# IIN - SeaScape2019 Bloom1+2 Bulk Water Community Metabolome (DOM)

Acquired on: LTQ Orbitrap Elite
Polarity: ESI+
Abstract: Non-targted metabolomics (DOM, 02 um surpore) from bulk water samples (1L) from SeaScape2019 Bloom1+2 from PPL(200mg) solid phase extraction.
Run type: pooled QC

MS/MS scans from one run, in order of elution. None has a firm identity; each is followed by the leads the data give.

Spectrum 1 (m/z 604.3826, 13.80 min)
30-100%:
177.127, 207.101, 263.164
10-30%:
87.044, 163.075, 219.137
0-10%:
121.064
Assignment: [M+NH4]+ of C34H50O8, probably Cc1cc(CCC(=O)OCCOCCOCCOC(=O)CCc2cc(C)c(O)c(C(C)(C)C)c2)cc(C(C)(C)C)c1O. Class: Benzene and substituted derivatives. Confidence 0.83.
Assigned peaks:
- 87.044: C4H7O2+
- 121.064: C8H9O+
- 163.075: C10H11O2+
- 177.127: C12H17O+ (piece *Cc1cc(C)c(O)c(C(C)(C)C)c1)
- 207.101: C12H15O3+
- 219.137: C14H19O2+ (piece *C(=O)CCc1cc(C)c(O)c(C(C)(C)C)c1)
- 263.164: C16H23O3+ (piece *CCOC(=O)CCc1cc(C)c(O)c(C(C)(C)C)c1)
Candidates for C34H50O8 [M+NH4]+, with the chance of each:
- Cc1cc(CCC(=O)OCCOCCOCCOC(=O)CCc2cc(C)c(O)c(C(C)(C)C)c2)cc(C(C)(C)C)c1O: 83%
- not listed: 17%

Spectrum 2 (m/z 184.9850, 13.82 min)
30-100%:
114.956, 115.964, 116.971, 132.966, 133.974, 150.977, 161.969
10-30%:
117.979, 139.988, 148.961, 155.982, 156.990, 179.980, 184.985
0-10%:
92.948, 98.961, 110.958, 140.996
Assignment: Likely inorganic or metal-containing ion. Confidence 0.80.

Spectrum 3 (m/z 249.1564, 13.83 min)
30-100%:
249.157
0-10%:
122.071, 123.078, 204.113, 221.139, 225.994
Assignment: C12H22N2NaO2+; most likely C12H22N2O2 as [M+Na]+. No structure assigned. Another ion of the same compound would help confirm this. Confidence 0.87.
Assigned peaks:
- 123.078: C6H12NaO+
- 249.157: C12H22N2NaO2+ precursor

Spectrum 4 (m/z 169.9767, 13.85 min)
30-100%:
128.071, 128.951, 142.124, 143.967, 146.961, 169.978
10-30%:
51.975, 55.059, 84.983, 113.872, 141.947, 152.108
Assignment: No confident match or formula.

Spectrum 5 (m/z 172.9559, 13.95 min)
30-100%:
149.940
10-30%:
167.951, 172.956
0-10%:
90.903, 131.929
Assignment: Likely inorganic or metal-containing ion. Confidence 0.80.

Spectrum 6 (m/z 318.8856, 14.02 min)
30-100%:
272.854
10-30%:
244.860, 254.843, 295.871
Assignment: Likely inorganic or metal-containing ion. Confidence 0.80.

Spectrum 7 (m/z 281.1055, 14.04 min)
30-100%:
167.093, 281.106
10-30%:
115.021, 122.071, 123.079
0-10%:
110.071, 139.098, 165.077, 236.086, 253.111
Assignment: Best ion formula, uncertain: C12H17N4O2S+. Confidence 0.53.
Assigned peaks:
- 110.071: C5H8N3+
- 115.021: C5H7OS+
- 122.071: C6H8N3+
- 123.079: C6H9N3+•
- 139.098: C6H11N4+
- 165.077: C7H9N4O+
- 167.093: C7H11N4O+
- 236.086: C11H14N3OS+ (CH3NO lost)
- 253.111: C11H17N4OS+ (CO lost)
- 281.106: C12H17N4O2S+ precursor

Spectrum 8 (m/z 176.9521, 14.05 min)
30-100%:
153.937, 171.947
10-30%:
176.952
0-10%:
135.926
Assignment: Likely inorganic or metal-containing ion. Confidence 0.80.

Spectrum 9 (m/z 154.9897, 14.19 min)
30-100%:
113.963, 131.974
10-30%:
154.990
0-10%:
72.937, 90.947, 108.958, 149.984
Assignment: Likely inorganic or metal-containing ion. Confidence 0.80.

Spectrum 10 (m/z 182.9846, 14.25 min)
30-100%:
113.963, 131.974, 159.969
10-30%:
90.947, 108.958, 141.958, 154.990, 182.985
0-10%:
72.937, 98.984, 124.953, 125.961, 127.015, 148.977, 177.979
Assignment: Likely inorganic or metal-containing ion. Confidence 0.80.

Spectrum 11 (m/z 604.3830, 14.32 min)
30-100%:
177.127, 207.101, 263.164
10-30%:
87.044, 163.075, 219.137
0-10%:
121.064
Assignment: [M+NH4]+ of C34H50O8, probably Cc1cc(CCC(=O)OCCOCCOCCOC(=O)CCc2cc(C)c(O)c(C(C)(C)C)c2)cc(C(C)(C)C)c1O. Class: Benzene and substituted derivatives. Confidence 0.85.
Assigned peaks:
- 87.044: C4H7O2+
- 121.064: C8H9O+
- 163.075: C10H11O2+
- 177.127: C12H17O+ (piece *Cc1cc(C)c(O)c(C(C)(C)C)c1)
- 207.101: C12H15O3+
- 219.137: C14H19O2+ (piece *C(=O)CCc1cc(C)c(O)c(C(C)(C)C)c1)
- 263.164: C16H23O3+ (piece *CCOC(=O)CCc1cc(C)c(O)c(C(C)(C)C)c1)
Candidates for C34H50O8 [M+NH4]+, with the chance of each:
- Cc1cc(CCC(=O)OCCOCCOCCOC(=O)CCc2cc(C)c(O)c(C(C)(C)C)c2)cc(C(C)(C)C)c1O: 85%
- not listed: 15%

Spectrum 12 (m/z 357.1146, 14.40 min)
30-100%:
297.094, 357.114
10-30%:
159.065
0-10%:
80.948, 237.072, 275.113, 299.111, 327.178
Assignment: Neutral losses: C2H4O2 to 297.094. Tentative formulas, best first: C20H21O4S+ (45% of fragment height).

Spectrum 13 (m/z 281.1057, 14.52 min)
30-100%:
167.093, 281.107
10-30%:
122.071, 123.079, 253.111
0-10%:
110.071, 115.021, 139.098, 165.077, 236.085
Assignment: Best ion formula, uncertain: C12H17N4O2S+. Confidence 0.53.
Assigned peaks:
- 110.071: C5H8N3+
- 115.021: C5H7OS+
- 122.071: C6H8N3+
- 123.079: C6H9N3+•
- 139.098: C6H11N4+
- 165.077: C7H9N4O+
- 167.093: C7H11N4O+
- 236.085: C11H14N3OS+ (CH3NO lost)
- 253.111: C11H17N4OS+ (CO lost)
- 281.107: C12H17N4O2S+ precursor

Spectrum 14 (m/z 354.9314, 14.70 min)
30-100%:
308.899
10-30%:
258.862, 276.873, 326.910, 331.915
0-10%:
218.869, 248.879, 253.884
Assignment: Likely inorganic or metal-containing ion. Confidence 0.80.

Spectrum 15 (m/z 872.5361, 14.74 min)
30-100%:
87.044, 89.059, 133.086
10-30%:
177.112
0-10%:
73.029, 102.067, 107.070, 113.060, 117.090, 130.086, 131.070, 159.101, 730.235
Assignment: [M+NH4]+ of C38H78O20, probably OCCOCCOCCOCCOCCOCCOCCOCCOCCOCCOCCOCCOCCOCCOCCOCCOCCOCCOCCO. Confidence 0.72.
Assigned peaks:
- 73.029: C3H5O2+
- 87.044: C4H7O2+
- 89.059: C4H9O2+ (piece *CCOCCO)
- 107.070: C4H11O3+ (piece *OCCOCCO)
- 113.060: C6H9O2+
- 117.090: C6H13O2+
- 131.070: C6H11O3+
- 133.086: C6H13O3+ (piece *CCOCCOCCO)
- 159.101: C8H15O3+
- 177.112: C8H17O4+ (piece *CCOCCOCCOCCO)
Candidates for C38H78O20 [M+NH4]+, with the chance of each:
- OCCOCCOCCOCCOCCOCCOCCOCCOCCOCCOCCOCCOCCOCCOCCOCCOCCOCCOCCO: 72%
- not listed: 28%

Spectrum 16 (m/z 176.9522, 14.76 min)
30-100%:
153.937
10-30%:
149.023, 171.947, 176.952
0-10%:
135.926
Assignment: Likely inorganic or metal-containing ion. Confidence 0.80.

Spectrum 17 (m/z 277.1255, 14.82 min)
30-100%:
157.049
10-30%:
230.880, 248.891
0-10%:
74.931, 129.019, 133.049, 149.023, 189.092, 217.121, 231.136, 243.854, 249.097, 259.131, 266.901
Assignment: Likely Triethyl citrate, CCOC(=O)CC(O)(CC(=O)OCC)C(=O)OCC or a close isomer (C12H20O7, [M+H]+). Confidence 0.75.
Assigned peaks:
- 129.019: C5H5O4+
- 133.049: C5H9O4+
- 149.023: C8H5O3+
- 157.049: C7H9O4+
- 249.097: C10H17O7+ (C2H4 lost)
Candidates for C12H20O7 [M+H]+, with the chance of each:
- Triethyl citrate, CCOC(=O)CC(O)(CC(=O)OCC)C(=O)OCC: 29%
- diethyl 3-hydroxy-3-(2-methoxyacetyl)pentanedioate, CCOC(=O)CC(O)(CC(=O)OCC)C(=O)COC: 3%
- not listed: 68%

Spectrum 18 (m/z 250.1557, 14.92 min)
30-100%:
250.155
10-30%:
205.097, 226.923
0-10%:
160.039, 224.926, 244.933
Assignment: [M+H]+ of C13H19N3O2; best candidate, uncertain: Amidantel, COCC(=O)Nc1ccc(N=C(C)N(C)C)cc1. Confidence 0.57.
Assigned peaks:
- 205.097: C11H13N2O2+ (C2H7N lost)
- 250.155: C13H20N3O2+ precursor
Candidates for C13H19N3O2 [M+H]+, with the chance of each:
- Amidantel, COCC(=O)Nc1ccc(N=C(C)N(C)C)cc1: 57%
- not listed: 43%

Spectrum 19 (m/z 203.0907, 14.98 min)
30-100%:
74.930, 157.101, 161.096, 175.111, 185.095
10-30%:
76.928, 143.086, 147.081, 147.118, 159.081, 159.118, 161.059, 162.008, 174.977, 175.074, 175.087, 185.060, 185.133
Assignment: Fragments with one fitting formula: 143.086 C11H11+.

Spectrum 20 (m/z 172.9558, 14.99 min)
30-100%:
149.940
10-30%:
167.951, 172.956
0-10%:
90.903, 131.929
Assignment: Likely inorganic or metal-containing ion. Confidence 0.80.

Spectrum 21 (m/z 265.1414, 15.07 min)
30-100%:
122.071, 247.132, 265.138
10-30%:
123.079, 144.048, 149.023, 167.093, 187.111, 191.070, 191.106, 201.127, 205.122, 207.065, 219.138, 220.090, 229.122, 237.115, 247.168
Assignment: Neutral losses: H2O to 247.132, CH2O2 to 219.138, C2H4O2 to 205.122, CH2O2 + H2O to 201.127.

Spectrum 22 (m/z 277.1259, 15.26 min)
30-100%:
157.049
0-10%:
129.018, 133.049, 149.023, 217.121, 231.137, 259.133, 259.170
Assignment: Likely Triethyl citrate, CCOC(=O)CC(O)(CC(=O)OCC)C(=O)OCC or a close isomer (C12H20O7, [M+H]+). Confidence 0.78.
Assigned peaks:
- 129.018: C5H5O4+
- 133.049: C5H9O4+
- 149.023: C8H5O3+
- 157.049: C7H9O4+
Candidates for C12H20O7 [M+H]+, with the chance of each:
- Triethyl citrate, CCOC(=O)CC(O)(CC(=O)OCC)C(=O)OCC: 30%
- diethyl 3-hydroxy-3-(2-methoxyacetyl)pentanedioate, CCOC(=O)CC(O)(CC(=O)OCC)C(=O)COC: 3%
- not listed: 67%

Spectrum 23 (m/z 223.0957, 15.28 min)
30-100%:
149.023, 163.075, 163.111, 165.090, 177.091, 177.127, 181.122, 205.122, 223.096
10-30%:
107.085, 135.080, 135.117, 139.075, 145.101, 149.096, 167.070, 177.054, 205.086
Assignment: C12H15O4+; most likely C12H14O4 as [M+H]+. No structure assigned. Confidence 0.99.
Assigned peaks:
- 107.085: C8H11+
- 135.080: C9H11O+ (C3H4O3 lost)
- 135.117: C10H15+ (C2O4 lost)
- 139.075: C8H11O2+ (C4H4O2 lost)
- 145.101: C11H13+ (CH2O4 lost)
- 149.023: C8H5O3+ (C4H10O lost)
- 149.096: C10H13O+ (C2H2O3 lost)
- 163.075: C10H11O2+ (C2H4O2 lost)
- 165.090: C10H13O2+ (C2H2O2 lost)
- 167.070: C9H11O3+ (C3H4O lost)
- 177.054: C10H9O3+ (C2H6O lost)
- 177.091: C11H13O2+ (CH2O2 lost)
- 205.086: C12H13O3+ (H2O lost)
- 223.096: C12H15O4+ precursor
Candidates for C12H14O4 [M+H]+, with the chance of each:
- Diethyl phthalate, CCOC(=O)c1ccccc1C(=O)OCC: 13%
- Monobutyl phthalate, CCCCOC(=O)c1ccccc1C(=O)O: 6%
- not listed: 81%

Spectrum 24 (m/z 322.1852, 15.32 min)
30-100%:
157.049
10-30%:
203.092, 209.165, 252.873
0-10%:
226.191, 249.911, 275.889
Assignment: Best ion formula, uncertain: C14H28NO7+. This spectrum alone may not be enough to confirm it. Confidence 0.55.
Assigned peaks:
- 157.049: C7H9O4+
- 203.092: C9H15O5+

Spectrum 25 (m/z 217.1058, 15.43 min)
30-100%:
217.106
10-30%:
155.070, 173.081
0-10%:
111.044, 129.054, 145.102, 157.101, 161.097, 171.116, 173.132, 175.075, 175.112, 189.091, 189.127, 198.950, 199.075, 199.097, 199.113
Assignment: Best ion formula, uncertain: C9H14N4NaO+.
